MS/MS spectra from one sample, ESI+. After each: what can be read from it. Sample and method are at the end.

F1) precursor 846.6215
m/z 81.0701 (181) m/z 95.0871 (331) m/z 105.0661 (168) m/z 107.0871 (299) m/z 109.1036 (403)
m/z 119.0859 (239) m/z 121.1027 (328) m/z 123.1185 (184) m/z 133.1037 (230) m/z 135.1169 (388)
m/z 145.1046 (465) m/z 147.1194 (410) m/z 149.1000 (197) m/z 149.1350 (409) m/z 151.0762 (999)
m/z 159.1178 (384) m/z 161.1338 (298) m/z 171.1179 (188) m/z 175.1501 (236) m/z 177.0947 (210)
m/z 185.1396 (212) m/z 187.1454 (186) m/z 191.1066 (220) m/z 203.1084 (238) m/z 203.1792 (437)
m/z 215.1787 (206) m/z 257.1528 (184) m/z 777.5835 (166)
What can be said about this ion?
Fragments with one fitting formula: 81.0701 C6H9+. RT 16.4 min.

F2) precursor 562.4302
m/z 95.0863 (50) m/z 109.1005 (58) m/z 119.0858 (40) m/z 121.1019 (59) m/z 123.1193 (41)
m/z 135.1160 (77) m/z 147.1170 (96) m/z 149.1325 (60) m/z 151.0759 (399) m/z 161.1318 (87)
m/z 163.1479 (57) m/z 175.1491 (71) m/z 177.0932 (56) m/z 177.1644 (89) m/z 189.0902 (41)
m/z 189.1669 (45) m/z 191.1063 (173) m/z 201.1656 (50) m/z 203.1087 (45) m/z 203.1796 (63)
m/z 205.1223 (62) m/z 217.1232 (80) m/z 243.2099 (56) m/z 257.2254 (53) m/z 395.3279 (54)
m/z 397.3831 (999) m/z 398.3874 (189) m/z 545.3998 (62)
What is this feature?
Fragments with one fitting formula: 163.1479 C12H19+, 109.1005 C8H13+. RT 16.5 min.

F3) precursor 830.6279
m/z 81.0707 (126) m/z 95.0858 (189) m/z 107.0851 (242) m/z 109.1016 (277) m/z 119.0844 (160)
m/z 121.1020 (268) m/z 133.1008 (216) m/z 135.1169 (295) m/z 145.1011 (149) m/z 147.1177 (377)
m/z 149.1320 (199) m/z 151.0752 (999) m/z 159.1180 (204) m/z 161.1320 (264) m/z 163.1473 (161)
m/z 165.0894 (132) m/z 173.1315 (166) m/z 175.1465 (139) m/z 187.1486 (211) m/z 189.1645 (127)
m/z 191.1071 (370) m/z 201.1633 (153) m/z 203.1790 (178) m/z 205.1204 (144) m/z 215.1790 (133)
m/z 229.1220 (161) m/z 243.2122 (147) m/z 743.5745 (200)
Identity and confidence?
Tentative composition C53H84NO6+. (p = 0.59). RT 16.5 min.

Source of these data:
Source given for the study: eudicotyledons
Instrument: Maxis II q-TOF
Preparation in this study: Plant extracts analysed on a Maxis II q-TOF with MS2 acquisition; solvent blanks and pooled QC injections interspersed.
Data set: Various plant parts
